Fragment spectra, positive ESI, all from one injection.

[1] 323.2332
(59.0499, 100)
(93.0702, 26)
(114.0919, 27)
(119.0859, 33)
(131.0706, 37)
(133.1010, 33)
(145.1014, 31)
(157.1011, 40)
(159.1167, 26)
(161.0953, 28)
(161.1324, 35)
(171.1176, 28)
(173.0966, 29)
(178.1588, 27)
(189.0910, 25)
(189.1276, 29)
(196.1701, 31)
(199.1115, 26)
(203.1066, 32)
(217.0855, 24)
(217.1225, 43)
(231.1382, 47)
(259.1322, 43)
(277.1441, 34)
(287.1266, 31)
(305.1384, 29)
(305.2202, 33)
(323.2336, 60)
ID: Ion formula probably C18H31N2O3+. Another ion of the same compound would help confirm this. tR 4.7 min.
Peaks:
323.2336 precursor
231.1382 C15H19O2+ (loss of C3H12N2O)
196.1701 C12H22NO+
189.1276 C13H17O+
178.1588 C12H20N+
173.0966 C12H13O+
171.1176 C13H15+
161.1324 C12H17+
159.1167 C12H15+
157.1011 C12H13+
145.1014 C11H13+
133.1010 C10H13+
131.0706 C6H11O3+
119.0859 C9H11+
114.0919 C6H12NO+
93.0702 C7H9+
59.0499 C3H7O+

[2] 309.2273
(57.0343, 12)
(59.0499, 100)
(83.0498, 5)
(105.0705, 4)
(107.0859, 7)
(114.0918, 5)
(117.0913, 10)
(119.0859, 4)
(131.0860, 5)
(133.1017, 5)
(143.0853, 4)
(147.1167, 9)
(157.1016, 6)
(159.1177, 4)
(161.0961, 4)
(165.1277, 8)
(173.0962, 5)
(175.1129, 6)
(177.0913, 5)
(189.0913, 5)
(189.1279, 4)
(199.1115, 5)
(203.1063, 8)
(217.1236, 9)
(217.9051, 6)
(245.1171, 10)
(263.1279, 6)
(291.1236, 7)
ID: Tentatively PPG (5), CC(O)COC(C)COC(C)COC(C)COC(C)CO or a related isomer (C15H32O6, [M+H]+). Class: Organooxygen compounds. tR 4.8 min.
Chance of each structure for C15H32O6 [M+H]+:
PPG (5), CC(O)COC(C)COC(C)COC(C)COC(C)CO (43%)
CC(O)COC(C)COCC(C)OCC(C)OCC(C)O (16%)
CC(O)COCC(C)OC(C)COCC(C)OC(C)CO (4%)
other (37%)
Peaks:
165.1277 C11H17O+
161.0961 C11H13O+
159.1177 C12H15+
157.1016 C12H13+
147.1167 C11H15+
143.0853 C11H11+
133.1017 C10H13+
131.0860 C10H11+
119.0859 C9H11+
117.0913 C6H13O2+
107.0859 C8H11+
105.0705 C8H9+
83.0498 C5H7O+
59.0499 C3H7O+
57.0343 C3H5O+

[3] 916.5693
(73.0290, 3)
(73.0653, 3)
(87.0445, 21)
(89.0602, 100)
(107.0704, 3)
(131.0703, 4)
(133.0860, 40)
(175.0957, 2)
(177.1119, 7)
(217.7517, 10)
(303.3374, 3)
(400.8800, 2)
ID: [M+NH4]+ of C40H82O21, probably OCCOCCOCCOCCOCCOCCOCCOCCOCCOCCOCCOCCOCCOCCOCCOCCOCCOCCOCCOCCO. tR 4.8 min.
Chance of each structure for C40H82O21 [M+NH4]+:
OCCOCCOCCOCCOCCOCCOCCOCCOCCOCCOCCOCCOCCOCCOCCOCCOCCOCCOCCOCCO (76%)
other (24%)
Peaks:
177.1119 C8H17O4+
133.0860 C6H13O3+
89.0602 C4H9O2+
87.0445 C4H7O2+

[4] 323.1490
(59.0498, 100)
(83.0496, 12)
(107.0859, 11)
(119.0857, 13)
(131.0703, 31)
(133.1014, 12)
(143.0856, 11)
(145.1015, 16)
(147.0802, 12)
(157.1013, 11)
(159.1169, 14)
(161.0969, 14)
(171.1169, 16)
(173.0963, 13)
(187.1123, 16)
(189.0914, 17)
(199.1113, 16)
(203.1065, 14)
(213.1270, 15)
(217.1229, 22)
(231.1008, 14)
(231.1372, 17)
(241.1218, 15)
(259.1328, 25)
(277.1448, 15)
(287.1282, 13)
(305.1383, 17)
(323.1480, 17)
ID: C17H23O6+; most likely C17H22O6 as [M+H]+. No structure assigned. tR 4.8 min.
Peaks:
323.1480 precursor
287.1282 C17H19O4+ (loss of 2 H2O)
277.1448 C16H21O4+ (loss of CH2O2)
217.1229 C14H17O2+
203.1065 C13H15O2+
189.0914 C12H13O2+
187.1123 C13H15O+
173.0963 C12H13O+
171.1169 C13H15+
161.0969 C11H13O+
159.1169 C12H15+
157.1013 C12H13+
147.0802 C10H11O+
145.1015 C11H13+
143.0856 C11H11+
133.1014 C10H13+
131.0703 C6H11O3+
119.0857 C9H11+
107.0859 C8H11+
83.0496 C5H7O+
59.0498 C3H7O+

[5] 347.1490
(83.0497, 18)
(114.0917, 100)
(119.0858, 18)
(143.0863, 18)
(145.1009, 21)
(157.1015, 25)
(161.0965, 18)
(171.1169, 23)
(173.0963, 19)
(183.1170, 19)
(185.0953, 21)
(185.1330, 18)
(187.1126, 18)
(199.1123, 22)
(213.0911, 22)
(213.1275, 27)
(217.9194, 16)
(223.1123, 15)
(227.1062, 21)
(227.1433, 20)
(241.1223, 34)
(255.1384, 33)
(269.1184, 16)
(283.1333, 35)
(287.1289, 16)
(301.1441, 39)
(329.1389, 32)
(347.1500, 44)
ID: C19H23O6+; most likely C19H22O6 as [M+H]+. No structure assigned. tR 4.8 min.
Peaks:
347.1500 precursor
329.1389 C19H21O5+ (loss of H2O)
301.1441 C18H21O4+ (loss of CH2O2)
287.1289 C17H19O4+ (loss of C2H4O2)
283.1333 C18H19O3+ (loss of CH2O2 + H2O)
269.1184 C17H17O3+ (loss of C2H6O3)
255.1384 C17H19O2+ (loss of C2H4O4)
241.1223 C16H17O2+
227.1433 C16H19O+
223.1123 C16H15O+
213.1275 C15H17O+
213.0911 C14H13O2+
199.1123 C14H15O+
187.1126 C13H15O+
185.1330 C14H17+
183.1170 C14H15+
173.0963 C12H13O+
171.1169 C13H15+
161.0965 C11H13O+
157.1015 C12H13+
145.1009 C11H13+
143.0863 C11H11+
119.0858 C9H11+
83.0497 C5H7O+

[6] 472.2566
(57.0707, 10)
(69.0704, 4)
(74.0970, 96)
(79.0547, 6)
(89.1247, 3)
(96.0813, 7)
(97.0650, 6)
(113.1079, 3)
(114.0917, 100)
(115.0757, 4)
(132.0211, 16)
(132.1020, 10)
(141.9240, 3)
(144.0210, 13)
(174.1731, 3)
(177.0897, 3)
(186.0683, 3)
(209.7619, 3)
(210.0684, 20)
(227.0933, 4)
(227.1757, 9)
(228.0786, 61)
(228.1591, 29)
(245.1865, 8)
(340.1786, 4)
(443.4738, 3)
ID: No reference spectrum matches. Formula: undetermined. Fragments with one fitting formula: 132.1020 C6H14NO2+, 114.0917 C6H12NO+, 97.0650 C6H9O+, 96.0813 C6H10N+, 79.0547 C6H7+, 74.0970 C4H12N+. tR 4.8 min.

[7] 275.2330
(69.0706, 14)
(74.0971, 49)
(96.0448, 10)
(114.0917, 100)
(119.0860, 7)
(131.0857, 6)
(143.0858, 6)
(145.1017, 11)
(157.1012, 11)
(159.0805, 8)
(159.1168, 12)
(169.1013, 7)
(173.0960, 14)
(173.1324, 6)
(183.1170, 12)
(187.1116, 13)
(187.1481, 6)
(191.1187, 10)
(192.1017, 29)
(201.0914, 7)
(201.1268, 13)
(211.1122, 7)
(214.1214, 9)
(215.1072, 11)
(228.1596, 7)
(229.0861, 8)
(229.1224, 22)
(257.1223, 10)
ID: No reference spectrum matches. Tentative formulas, best first: C14H31N2O3+ (score 0.15, explains 34%). Fragments with one fitting formula: 114.0917 C6H12NO+, 74.0971 C4H12N+, 69.0706 C5H9+. tR 4.8 min.

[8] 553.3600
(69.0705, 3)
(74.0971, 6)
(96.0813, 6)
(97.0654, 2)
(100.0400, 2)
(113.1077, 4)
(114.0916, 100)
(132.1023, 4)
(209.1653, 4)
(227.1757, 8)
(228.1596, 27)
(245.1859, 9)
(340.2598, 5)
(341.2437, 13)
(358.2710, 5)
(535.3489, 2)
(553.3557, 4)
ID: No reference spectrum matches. Tentative formulas, best first: C28H49N4O7+ (score 0.40, explains 86%). Fragments with one fitting formula: 114.0916 C6H12NO+, 96.0813 C6H10N+, 74.0971 C4H12N+. tR 4.8 min.

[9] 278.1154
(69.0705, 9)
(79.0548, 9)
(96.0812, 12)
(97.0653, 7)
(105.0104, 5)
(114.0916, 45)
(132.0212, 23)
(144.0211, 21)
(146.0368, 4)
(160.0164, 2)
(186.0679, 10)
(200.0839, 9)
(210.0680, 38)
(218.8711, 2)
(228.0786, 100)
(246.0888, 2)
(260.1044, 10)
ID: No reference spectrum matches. Tentative formulas, best first: C11H21NO5P+ (score 0.84, explains 89%); C16H17NNaO2+ (score 0.08, explains 85%). The first would be C11H20NO5P as [M+H]+. If C11H21NO5P+: fragments: 228.0786 C10H15NO3P+, 114.0916 C6H12NO+, 97.0653 C6H9O+, 96.0812 C6H10N+, 79.0548 C6H7+, 69.0705 C5H9+. tR 4.8 min.

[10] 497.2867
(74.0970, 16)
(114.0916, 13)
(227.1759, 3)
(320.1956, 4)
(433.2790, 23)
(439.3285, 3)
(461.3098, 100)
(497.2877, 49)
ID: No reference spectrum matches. Formula: undetermined. Fragments with one fitting formula: 114.0916 C6H12NO+, 74.0970 C4H12N+. tR 4.8 min.

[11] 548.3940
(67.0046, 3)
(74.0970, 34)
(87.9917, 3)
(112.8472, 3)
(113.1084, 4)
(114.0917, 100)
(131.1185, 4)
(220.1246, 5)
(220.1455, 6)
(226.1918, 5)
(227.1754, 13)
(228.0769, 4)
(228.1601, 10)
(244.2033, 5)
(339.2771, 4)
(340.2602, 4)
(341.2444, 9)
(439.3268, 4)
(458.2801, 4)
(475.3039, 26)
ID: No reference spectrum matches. Formula: undetermined. Fragments with one fitting formula: 114.0917 C6H12NO+, 74.0970 C4H12N+. tR 4.8 min.

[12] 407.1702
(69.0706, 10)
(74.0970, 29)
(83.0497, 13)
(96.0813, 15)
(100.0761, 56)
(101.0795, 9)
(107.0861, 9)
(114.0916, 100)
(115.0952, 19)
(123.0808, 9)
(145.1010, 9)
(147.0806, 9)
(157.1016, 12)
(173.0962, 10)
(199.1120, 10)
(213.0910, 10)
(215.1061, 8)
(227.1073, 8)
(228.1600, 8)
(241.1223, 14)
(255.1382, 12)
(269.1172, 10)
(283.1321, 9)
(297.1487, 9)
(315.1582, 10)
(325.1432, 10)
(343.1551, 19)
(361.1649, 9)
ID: Ion formula probably C21H27O8+. A better scan would help confirm this. Much of the strong signal is not assigned to this ion. tR 4.9 min.

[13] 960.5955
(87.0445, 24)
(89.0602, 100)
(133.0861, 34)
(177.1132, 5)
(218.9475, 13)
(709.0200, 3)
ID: [M+NH4]+ of C42H86O22, probably OCCOCCOCCOCCOCCOCCOCCOCCOCCOCCOCCOCCOCCOCCOCCOCCOCCOCCOCCOCCOCCO. tR 4.9 min.
Chance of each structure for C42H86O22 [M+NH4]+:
OCCOCCOCCOCCOCCOCCOCCOCCOCCOCCOCCOCCOCCOCCOCCOCCOCCOCCOCCOCCOCCO (76%)
other (24%)
Peaks:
177.1132 C8H17O4+
133.0861 C6H13O3+
89.0602 C4H9O2+
87.0445 C4H7O2+

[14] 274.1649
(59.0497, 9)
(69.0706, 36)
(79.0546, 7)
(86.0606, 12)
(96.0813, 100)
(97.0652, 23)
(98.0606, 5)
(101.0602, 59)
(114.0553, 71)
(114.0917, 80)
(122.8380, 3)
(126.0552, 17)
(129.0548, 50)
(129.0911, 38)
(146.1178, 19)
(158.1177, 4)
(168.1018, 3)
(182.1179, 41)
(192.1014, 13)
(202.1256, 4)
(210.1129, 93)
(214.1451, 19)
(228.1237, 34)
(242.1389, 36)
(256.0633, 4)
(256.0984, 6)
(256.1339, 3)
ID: Tentatively 6-[(6-methoxy-6-oxohexyl)amino]-6-oxohexanoic acid, COC(=O)CCCCCNC(=O)CCCCC(=O)O or a related isomer (C13H23NO5, [M+H]+). tR 4.9 min.
Chance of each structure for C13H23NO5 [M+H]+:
COC(=O)CCCCCNC(=O)CCCC(=O)OC (in silico) (11%)
6-[(6-methoxy-6-oxohexyl)amino]-6-oxohexanoic acid, COC(=O)CCCCCNC(=O)CCCCC(=O)O (4%)
other (85%)
Peaks:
242.1389 C12H20NO4+ (loss of CH4O)
228.1237 C11H18NO4+ (loss of C2H6O)
214.1451 C11H20NO3+ (loss of C2H4O2)
210.1129 C11H16NO3+ (loss of C2H8O2)
182.1179 C10H16NO2+ (loss of C3H8O3)
146.1178 C7H16NO2+
129.0911 C7H13O2+
129.0548 C6H9O3+
126.0552 C6H8NO2+
114.0917 C6H12NO+
114.0553 C5H8NO2+
101.0602 C5H9O2+
98.0606 C5H8NO+
97.0652 C6H9O+
96.0813 C6H10N+
86.0606 C4H8NO+
79.0546 C6H7+
69.0706 C5H9+
59.0497 C3H7O+

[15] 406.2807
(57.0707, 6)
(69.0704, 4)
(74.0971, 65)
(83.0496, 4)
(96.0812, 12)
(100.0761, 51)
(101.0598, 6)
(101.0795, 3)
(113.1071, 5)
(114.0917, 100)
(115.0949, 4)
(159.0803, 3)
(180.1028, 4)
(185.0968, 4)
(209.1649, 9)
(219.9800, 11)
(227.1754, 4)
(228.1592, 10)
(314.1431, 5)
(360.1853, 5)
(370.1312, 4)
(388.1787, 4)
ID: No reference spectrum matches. Tentative formulas, best first: C20H40NO7+ (score 0.55, explains 60%). If C20H40NO7+: fragments: 101.0598 C5H9O2+, 69.0704 C5H9+, 57.0707 C4H9+. tR 4.9 min.

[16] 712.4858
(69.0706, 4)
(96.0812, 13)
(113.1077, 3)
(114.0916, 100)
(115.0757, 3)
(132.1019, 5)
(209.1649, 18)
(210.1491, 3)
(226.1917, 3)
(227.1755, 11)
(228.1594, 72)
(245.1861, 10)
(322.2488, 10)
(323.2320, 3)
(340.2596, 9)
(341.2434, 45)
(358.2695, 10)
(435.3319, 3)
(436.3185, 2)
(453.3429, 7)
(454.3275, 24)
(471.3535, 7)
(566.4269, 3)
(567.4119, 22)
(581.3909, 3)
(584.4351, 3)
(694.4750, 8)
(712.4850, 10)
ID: [M+H]+ of C36H65N5O9, probably O=C(O)CCCCCNC(=O)CCCCCNC(=O)CCCCCNC(=O)CCCCCNC(=O)CCCCCNC(=O)CCCCC(=O)O. tR 4.9 min.
Chance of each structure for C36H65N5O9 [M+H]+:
O=C(O)CCCCCNC(=O)CCCCCNC(=O)CCCCCNC(=O)CCCCCNC(=O)CCCCCNC(=O)CCCCC(=O)O (71%)
other (29%)
Peaks:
712.4850 precursor
453.3429 C23H49O8+
341.2434 C16H31N5O3+•
245.1861 C12H25N2O3+
228.1594 C12H22NO3+
227.1755 C12H23N2O2+
209.1649 C12H21N2O+
132.1019 C6H14NO2+
114.0916 C6H12NO+
96.0812 C6H10N+

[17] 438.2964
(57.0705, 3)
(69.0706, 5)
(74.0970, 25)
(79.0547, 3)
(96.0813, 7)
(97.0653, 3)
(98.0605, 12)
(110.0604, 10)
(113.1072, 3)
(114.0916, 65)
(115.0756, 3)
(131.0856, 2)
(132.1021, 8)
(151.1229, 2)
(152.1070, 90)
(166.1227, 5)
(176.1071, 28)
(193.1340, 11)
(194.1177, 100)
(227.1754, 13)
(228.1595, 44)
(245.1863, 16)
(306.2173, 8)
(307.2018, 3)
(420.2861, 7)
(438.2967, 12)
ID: C23H40N3O5+; most likely C23H39N3O5 as [M+H]+. No structure assigned. tR 4.9 min.
Peaks:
438.2967 precursor
420.2861 C23H38N3O4+ (loss of H2O)
245.1863 C12H25N2O3+
228.1595 C12H22NO3+
227.1754 C12H23N2O2+
194.1177 C11H16NO2+
193.1340 C11H17N2O+
176.1071 C11H14NO+
166.1227 C10H16NO+
152.1070 C9H14NO+
132.1021 C6H14NO2+
114.0916 C6H12NO+
110.0604 C6H8NO+
98.0605 C5H8NO+
96.0813 C6H10N+
74.0970 C4H12N+
69.0706 C5H9+

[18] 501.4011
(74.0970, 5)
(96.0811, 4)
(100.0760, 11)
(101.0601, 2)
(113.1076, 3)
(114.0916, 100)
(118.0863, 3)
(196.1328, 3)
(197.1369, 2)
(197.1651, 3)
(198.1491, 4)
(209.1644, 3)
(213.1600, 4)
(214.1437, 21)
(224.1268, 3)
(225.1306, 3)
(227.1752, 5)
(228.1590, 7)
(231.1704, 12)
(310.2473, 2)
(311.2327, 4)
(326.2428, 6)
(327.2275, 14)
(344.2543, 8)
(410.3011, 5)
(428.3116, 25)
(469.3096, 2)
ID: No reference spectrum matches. Formula: undetermined. Fragments with one fitting formula: 114.0916 C6H12NO+, 100.0760 C5H10NO+. tR 4.9 min.

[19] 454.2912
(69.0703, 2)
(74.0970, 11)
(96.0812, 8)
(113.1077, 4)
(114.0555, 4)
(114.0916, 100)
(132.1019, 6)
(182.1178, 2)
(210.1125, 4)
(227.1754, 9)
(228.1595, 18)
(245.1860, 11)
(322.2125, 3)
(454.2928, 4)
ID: Ion formula probably C23H40N3O6+. tR 4.9 min.
Peaks:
454.2928 precursor
245.1860 C12H25N2O3+
228.1595 C12H22NO3+
227.1754 C12H23N2O2+
210.1125 C11H16NO3+
132.1019 C6H14NO2+
114.0916 C6H12NO+
114.0555 C5H8NO2+
96.0812 C6H10N+
74.0970 C4H12N+

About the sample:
Source given for the study: environmental samples
Acquired on: Q Exactive HF
Preparation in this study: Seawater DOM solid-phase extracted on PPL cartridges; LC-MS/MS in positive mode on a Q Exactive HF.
Extract: PPL solid-phase extraction
Setting: incubation experiment E1
Material: seawater dissolved organic matter
Method: LC-MS/MS positive mode, Q Exactive HF
Title: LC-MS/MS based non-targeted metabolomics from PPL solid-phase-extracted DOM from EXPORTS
Tags: DOM, LC-MS/MS
